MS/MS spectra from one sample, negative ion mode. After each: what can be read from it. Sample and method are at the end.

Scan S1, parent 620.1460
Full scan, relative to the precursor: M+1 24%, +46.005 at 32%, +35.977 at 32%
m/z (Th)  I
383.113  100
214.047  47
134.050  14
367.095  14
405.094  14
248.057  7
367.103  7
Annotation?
Candidate ion formulas, none certain: C17H35NO21P- 0.09. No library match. RT = 6.4 min

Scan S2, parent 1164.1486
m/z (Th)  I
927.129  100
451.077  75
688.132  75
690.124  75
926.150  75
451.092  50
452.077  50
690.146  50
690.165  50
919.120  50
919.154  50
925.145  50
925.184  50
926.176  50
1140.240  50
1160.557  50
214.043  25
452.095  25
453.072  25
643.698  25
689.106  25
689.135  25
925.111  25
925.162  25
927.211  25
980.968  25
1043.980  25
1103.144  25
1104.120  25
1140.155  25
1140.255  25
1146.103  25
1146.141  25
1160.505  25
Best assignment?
No confident formula. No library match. The spectrum may be mixed. RT = 6.4 min

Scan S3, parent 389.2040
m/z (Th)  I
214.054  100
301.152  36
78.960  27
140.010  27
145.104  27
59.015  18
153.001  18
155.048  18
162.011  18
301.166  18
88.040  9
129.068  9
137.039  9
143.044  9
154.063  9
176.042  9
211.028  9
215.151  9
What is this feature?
Small ions: 88.040 C3H6NO2-, 59.015 C2H3O2-. No confident formula. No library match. RT = 6.4 min

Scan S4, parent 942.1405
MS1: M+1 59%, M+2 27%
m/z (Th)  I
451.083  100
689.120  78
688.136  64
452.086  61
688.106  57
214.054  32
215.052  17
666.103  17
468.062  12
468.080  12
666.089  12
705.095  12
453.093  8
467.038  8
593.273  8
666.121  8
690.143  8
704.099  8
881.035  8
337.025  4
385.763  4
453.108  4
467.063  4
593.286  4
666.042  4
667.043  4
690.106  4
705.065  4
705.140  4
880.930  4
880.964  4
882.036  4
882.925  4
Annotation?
Best ion formula, uncertain: C27H43N7O22P3S-. (p = 0.58). RT = 6.4 min

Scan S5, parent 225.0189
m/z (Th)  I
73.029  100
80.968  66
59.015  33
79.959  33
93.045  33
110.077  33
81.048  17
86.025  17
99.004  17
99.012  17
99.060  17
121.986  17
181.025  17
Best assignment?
Small ions: 86.025 C3H4NO2-, 73.029 C3H5O2-, 59.015 C2H3O2-. No confident formula. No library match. RT = 6.5 min

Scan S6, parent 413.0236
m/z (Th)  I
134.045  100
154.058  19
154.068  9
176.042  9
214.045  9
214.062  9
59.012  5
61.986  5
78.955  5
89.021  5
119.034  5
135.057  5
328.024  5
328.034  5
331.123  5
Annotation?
Candidate ion formulas, none certain: C14H13N4O7S2- 0.25. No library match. RT = 6.5 min

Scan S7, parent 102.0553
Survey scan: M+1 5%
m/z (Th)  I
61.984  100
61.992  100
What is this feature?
Composition C4H8NO2-; not identified further. May be an in-source fragment. Some main peaks are unassigned, so the spectrum may be mixed. RT = 6.6 min

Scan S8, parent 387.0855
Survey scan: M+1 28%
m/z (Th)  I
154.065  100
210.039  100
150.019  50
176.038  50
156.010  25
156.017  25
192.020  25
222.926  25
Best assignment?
Candidate ion formulas, none certain: C15H19N2O8S- 0.12. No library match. RT = 6.6 min

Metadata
Organism: Homo sapiens
Acquired on: ABI Sciex 6600 TripleTOF
Study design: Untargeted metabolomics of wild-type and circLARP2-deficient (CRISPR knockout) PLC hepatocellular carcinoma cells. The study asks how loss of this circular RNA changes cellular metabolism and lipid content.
This injection: strain: PLC/PRF/5 (PLC) hepatocellular carcinoma cell line; material: Cultured cells; genotype: circLARP2 knockout; chromatography: HILIC; ACQUITY UPLC BEH Amide (100 x 2.1mm,1.7um)
Title: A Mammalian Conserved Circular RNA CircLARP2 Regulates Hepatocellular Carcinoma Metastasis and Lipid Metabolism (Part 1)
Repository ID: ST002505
